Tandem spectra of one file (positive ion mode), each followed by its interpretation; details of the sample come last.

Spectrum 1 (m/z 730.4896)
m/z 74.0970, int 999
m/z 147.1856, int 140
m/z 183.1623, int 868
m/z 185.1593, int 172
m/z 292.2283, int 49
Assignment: Low-mass fragments fit 74.0970 C4H12N+. Candidate ion formulas, none certain: C42H68NO9+ (63% of fragment height). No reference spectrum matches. Eluted at 134 s.

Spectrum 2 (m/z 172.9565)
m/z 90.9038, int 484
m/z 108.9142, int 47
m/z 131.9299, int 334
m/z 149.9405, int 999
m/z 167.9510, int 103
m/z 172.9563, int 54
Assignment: Likely inorganic or metal-containing ion. Estimated probability 0.80. Eluted at 135 s.

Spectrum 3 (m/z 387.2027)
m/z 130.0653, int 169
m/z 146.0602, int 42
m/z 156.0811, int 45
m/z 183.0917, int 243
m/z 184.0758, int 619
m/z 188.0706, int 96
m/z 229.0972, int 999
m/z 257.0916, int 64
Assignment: Candidate ion formulas, none certain: C20H27N4O4+ (71% of fragment height). The first would be C20H26N4O4 as [M+H]+. Assuming C20H27N4O4+: fragment formulas: 229.0972 C13H13N2O2+, 188.0706 C11H10NO2+, 184.0758 C12H10NO+, 183.0917 C12H11N2+, 156.0811 C11H10N+, 146.0602 C9H8NO+, 130.0653 C9H8N+. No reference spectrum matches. Eluted at 137 s.

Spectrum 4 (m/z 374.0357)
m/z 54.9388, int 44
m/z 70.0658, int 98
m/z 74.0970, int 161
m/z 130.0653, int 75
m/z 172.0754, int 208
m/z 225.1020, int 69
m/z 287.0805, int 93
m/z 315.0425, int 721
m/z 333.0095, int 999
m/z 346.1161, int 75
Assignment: Low-mass fragments fit 130.0653 C9H8N+, 74.0970 C4H12N+. No formula scored well. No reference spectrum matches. Eluted at 138 s.

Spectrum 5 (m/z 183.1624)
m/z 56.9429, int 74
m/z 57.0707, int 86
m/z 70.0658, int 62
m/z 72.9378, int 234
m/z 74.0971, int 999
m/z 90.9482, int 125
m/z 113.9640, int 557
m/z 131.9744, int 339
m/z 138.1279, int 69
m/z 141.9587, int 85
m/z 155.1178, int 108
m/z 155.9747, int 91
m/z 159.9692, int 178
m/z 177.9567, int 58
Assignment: Low-mass fragments fit 138.1279 C9H16N+. No formula scored well. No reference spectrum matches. Eluted at 140 s.

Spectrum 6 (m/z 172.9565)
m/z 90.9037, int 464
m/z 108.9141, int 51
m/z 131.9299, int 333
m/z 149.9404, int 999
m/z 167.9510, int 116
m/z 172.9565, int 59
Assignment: Likely inorganic or metal-containing ion. Estimated probability 0.80. Eluted at 142 s.

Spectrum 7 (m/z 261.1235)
m/z 70.0658, int 922, ion C4H8N+
m/z 86.0970, int 210, ion C5H12N+
m/z 98.0605, int 244, ion C5H8NO+
m/z 107.0495, int 291, ion C7H7O+
m/z 120.0811, int 404, ion C8H10N+
m/z 136.0758, int 999, ion C8H10NO+
m/z 144.0809, int 220, ion C10H10N+
m/z 147.0437, int 55, ion C9H7O2+
m/z 154.0737, int 85
m/z 155.0816, int 162, ion C7H11N2O2+
m/z 188.1433, int 75
m/z 215.1180, int 52, ion C13H15N2O+ (CH2O2 lost)
m/z 233.1291, int 70, ion C13H17N2O2+ (CO lost)
m/z 261.1234, int 374, ion precursor
Assignment: [M+H]+ of C14H16N2O3; probably cyclo(tyrosyl-prolyl), O=C1NC(Cc2ccc(O)cc2)C(=O)N2CCCC12 or a near isomer. Estimated probability 0.89. Eluted at 142 s.
Structure candidates for C14H16N2O3 [M+H]+, most likely first: cyclo(tyrosyl-prolyl), O=C1NC(Cc2ccc(O)cc2)C(=O)N2CCCC12 89% | O=C1NC2CCCN(C2=O)C1Cc1ccc(O)cc1 6% | not listed 5%

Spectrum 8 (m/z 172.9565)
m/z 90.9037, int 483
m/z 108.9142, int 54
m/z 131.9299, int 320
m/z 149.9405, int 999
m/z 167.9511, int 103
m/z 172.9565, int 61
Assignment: Likely inorganic or metal-containing ion. Estimated probability 0.80. Eluted at 148 s.

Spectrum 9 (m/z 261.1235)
m/z 70.0658, int 844, ion C4H8N+
m/z 72.0815, int 66, ion C4H10N+
m/z 86.0606, int 158, ion C4H8NO+
m/z 86.0970, int 99, ion C5H12N+
m/z 98.0605, int 250, ion C5H8NO+
m/z 107.0496, int 298, ion C7H7O+
m/z 113.0716, int 58, ion C5H9N2O+
m/z 120.0810, int 425, ion C8H10N+
m/z 136.0758, int 999, ion C8H10NO+
m/z 154.0742, int 73
m/z 155.0816, int 147, ion C7H11N2O2+
m/z 172.1122, int 101, ion C12H14N+ (C2H3NO3 lost)
m/z 233.1294, int 76, ion C13H17N2O2+ (CO lost)
m/z 261.1246, int 423, ion precursor
Assignment: [M+H]+ of C14H16N2O3; probably cyclo(tyrosyl-prolyl), O=C1NC(Cc2ccc(O)cc2)C(=O)N2CCCC12 or a near isomer. Estimated probability 0.88. Eluted at 148 s.
Structure candidates for C14H16N2O3 [M+H]+, most likely first: cyclo(tyrosyl-prolyl), O=C1NC(Cc2ccc(O)cc2)C(=O)N2CCCC12 88% | O=C1NC2CCCN(C2=O)C1Cc1ccc(O)cc1 6% | not listed 6%

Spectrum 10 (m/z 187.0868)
m/z 55.9350, int 21
m/z 88.0220, int 24
m/z 91.0548, int 82, ion C7H7+ (C4H4N2O lost)
m/z 116.9521, int 13
m/z 118.0655, int 130, ion C8H8N+ (C3H3NO lost)
m/z 118.9675, int 22
m/z 119.9751, int 24
m/z 134.9622, int 19
m/z 146.0965, int 14
m/z 159.0923, int 24, ion C10H11N2+ (CO lost)
m/z 160.1113, int 23
m/z 170.0969, int 13
m/z 172.0990, int 14
m/z 187.0865, int 999, ion precursor
Assignment: Ion formula probably C11H11N2O+. Estimated probability 0.81. Eluted at 149 s.
Structure candidates for C11H10N2O [M+H]+, most likely first: 4-benzylidene-2-methyl-1H-imidazol-5-one, CC1=NC(=Cc2ccccc2)C(=O)N1 19% | not listed 81%

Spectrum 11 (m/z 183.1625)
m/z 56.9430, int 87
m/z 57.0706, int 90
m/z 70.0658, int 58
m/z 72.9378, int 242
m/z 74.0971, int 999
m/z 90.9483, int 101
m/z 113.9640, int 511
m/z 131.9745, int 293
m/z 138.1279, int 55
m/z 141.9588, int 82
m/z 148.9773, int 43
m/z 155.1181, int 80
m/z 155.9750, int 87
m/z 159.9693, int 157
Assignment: Low-mass fragments fit 138.1279 C9H16N+. No formula scored well. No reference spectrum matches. Eluted at 151 s.

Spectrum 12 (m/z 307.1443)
m/z 130.0653, int 71, ion C9H8N+ indolylmethyl (quinolinium)
m/z 144.0809, int 50, ion C10H10N+
m/z 146.0602, int 50, ion C9H8NO+
m/z 180.0405, int 101
m/z 188.0709, int 70, ion C11H10NO2+
m/z 208.0355, int 42
m/z 230.0966, int 263, ion C17H12N+ (C2H7NO2 lost)
m/z 234.1278, int 160, ion C17H16N+ (C2H3NO2 lost)
m/z 244.1121, int 999, ion C18H14N+ (CH5NO2 lost)
m/z 261.0769, int 45
m/z 272.1069, int 67, ion C19H14NO+ (H2O + NH3 lost)
m/z 290.1176, int 389, ion C19H16NO2+ (NH3 lost)
Assignment: [M+H]+ of C19H18N2O2, probably O=C(O)C1Cc2c([nH]c3ccccc23)C(Cc2ccccc2)N1. Estimated probability 0.70. Eluted at 151 s.
Structure candidates for C19H18N2O2 [M+H]+, most likely first: O=C(O)C1Cc2c([nH]c3ccccc23)C(Cc2ccccc2)N1 70% | not listed 30%

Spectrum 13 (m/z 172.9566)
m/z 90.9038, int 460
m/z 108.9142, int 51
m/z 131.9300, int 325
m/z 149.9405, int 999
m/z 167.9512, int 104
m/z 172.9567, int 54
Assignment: Likely inorganic or metal-containing ion. Estimated probability 0.80. Eluted at 153 s.

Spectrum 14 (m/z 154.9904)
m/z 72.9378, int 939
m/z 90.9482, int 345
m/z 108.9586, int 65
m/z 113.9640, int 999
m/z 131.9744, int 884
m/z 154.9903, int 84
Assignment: Likely inorganic or metal-containing ion. Estimated probability 0.80. Eluted at 154 s.

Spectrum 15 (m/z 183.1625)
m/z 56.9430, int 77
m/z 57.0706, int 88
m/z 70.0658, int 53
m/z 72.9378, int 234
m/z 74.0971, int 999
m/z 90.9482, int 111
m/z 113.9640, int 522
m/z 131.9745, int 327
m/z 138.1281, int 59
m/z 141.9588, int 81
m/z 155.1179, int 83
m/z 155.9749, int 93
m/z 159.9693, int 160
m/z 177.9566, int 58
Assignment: Low-mass fragments fit 138.1281 C9H16N+. No formula scored well. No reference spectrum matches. Eluted at 158 s.

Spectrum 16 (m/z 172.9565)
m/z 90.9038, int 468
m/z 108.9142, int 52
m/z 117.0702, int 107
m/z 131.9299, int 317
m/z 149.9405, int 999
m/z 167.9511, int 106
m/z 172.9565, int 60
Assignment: Likely inorganic or metal-containing ion. Estimated probability 0.80. Eluted at 159 s.

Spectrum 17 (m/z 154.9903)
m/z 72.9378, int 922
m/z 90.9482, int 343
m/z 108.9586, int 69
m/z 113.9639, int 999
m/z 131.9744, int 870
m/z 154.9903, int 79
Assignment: Likely inorganic or metal-containing ion. Estimated probability 0.80. Eluted at 159 s.

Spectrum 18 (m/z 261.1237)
m/z 70.0658, int 897, ion C4H8N+
m/z 86.0970, int 259, ion C5H12N+
m/z 98.0605, int 284, ion C5H8NO+
m/z 105.0338, int 81, ion C7H5O+
m/z 107.0496, int 284, ion C7H7O+
m/z 120.0811, int 711, ion C8H10N+
m/z 136.0758, int 999, ion C8H10NO+
m/z 154.0739, int 74
m/z 155.0816, int 183, ion C7H11N2O2+
m/z 188.1434, int 192
m/z 215.1185, int 67, ion C13H15N2O+ (CH2O2 lost)
m/z 233.1658, int 73
m/z 244.1120, int 401
m/z 261.1227, int 519, ion precursor
Assignment: [M+H]+ of C14H16N2O3; probably cyclo(tyrosyl-prolyl), O=C1NC(Cc2ccc(O)cc2)C(=O)N2CCCC12 or a near isomer. Likely class: Carboxylic acids and derivatives. Estimated probability 0.88. Eluted at 160 s.
Structure candidates for C14H16N2O3 [M+H]+, most likely first: cyclo(tyrosyl-prolyl), O=C1NC(Cc2ccc(O)cc2)C(=O)N2CCCC12 88% | O=C1NC2CCCN(C2=O)C1Cc1ccc(O)cc1 6% | not listed 6%

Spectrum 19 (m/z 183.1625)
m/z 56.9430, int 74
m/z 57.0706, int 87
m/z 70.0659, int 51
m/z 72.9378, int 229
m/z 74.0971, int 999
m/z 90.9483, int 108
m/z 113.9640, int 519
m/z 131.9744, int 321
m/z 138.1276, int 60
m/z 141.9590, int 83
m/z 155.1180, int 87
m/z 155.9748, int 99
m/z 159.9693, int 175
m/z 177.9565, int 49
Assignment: Low-mass fragments fit 138.1276 C9H16N+. No formula scored well. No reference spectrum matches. Eluted at 164 s.

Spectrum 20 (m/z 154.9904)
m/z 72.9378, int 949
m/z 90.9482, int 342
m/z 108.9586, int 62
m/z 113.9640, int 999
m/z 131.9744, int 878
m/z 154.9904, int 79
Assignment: Likely inorganic or metal-containing ion. Estimated probability 0.80. Eluted at 165 s.

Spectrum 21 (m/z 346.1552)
m/z 130.0654, int 77, ion C9H8N+
m/z 144.0807, int 59, ion C10H10N+
m/z 145.0762, int 75, ion C9H9N2+
m/z 146.0600, int 52, ion C9H8NO+
m/z 159.0918, int 67, ion C10H11N2+
m/z 169.0762, int 313, ion C11H9N2+
m/z 187.0863, int 110, ion C11H11N2O+
m/z 203.0813, int 92, ion C11H11N2O2+
m/z 215.0816, int 999, ion C12H11N2O2+
m/z 220.1806, int 49
m/z 269.1076, int 64, ion C19H13N2+ (C2H7NO2 lost)
m/z 283.1227, int 131, ion C20H15N2+ (CH5NO2 lost)
m/z 285.1375, int 57
m/z 346.1537, int 49, ion precursor
Assignment: Tentatively O=C(O)C1Cc2c([nH]c3ccccc23)C(Cc2c[nH]c3ccccc23)N1 (C21H19N3O2, [M+H]+). Likely class: Harmala alkaloids. Estimated probability 0.64. Eluted at 168 s.
Structure candidates for C21H19N3O2 [M+H]+, most likely first: O=C(O)C1Cc2c([nH]c3ccccc23)C(Cc2c[nH]c3ccccc23)N1 64% | O=C(O)C1Cc2c([nH]c3ccccc23)C(Cc2cc3ccccc3[nH]2)N1 4% | not listed 32%

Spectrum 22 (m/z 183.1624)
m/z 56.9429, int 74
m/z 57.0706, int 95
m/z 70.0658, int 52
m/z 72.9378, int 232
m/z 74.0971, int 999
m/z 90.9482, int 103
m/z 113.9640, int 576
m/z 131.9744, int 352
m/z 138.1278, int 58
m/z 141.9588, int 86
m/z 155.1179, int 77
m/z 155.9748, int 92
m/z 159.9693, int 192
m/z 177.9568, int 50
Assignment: Low-mass fragments fit 138.1278 C9H16N+. No formula scored well. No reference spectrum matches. Eluted at 170 s.

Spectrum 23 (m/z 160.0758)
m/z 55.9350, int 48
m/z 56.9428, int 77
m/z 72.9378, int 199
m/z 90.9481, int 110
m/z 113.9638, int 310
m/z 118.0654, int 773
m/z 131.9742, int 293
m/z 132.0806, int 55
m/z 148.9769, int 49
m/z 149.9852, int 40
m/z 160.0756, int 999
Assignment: Likely formula C10H9NO ([M+H]+, ion C10H10NO+). Eluted at 170 s.

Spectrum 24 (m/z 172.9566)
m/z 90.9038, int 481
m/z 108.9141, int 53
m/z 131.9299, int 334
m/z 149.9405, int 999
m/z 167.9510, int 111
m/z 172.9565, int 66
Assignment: Likely inorganic or metal-containing ion. Estimated probability 0.80. Eluted at 170 s.

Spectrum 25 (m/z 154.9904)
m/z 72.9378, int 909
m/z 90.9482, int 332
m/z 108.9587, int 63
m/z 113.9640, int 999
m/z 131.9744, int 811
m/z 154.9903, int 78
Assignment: Likely inorganic or metal-containing ion. Estimated probability 0.80. Eluted at 171 s.

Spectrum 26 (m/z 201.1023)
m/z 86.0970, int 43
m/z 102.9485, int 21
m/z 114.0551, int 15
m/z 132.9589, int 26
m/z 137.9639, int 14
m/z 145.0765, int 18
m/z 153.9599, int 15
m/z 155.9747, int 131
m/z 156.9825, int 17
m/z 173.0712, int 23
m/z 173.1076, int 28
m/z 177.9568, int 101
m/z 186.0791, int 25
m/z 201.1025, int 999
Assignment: Ion formula probably C12H13N2O+. Another ion of the same compound would help confirm this. Eluted at 173 s.

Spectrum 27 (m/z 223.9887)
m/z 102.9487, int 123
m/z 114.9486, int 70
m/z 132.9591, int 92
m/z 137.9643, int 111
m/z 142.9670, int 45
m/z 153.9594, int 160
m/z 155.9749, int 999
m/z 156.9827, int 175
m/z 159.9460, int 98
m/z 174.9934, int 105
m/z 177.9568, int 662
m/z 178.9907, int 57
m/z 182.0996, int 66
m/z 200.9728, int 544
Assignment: Likely inorganic or metal-containing ion. Estimated probability 0.80. Eluted at 175 s.

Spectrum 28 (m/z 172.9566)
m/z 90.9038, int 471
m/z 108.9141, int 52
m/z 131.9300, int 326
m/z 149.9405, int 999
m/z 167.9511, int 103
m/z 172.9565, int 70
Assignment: Likely inorganic or metal-containing ion. Estimated probability 0.80. Eluted at 176 s.

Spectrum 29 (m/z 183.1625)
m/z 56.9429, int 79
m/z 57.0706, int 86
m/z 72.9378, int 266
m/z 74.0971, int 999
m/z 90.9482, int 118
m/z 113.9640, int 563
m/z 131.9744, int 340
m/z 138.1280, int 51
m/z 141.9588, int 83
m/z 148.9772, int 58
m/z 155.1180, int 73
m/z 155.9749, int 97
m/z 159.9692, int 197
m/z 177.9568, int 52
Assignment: Low-mass fragments fit 138.1280 C9H16N+. No formula scored well. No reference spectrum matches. Eluted at 176 s.

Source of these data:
Organism or sample type: Bacillus subtilis
Treatment: sulfamethoxazole
Data set: ChemProp2-Xenobiotic Metabolism
Keywords: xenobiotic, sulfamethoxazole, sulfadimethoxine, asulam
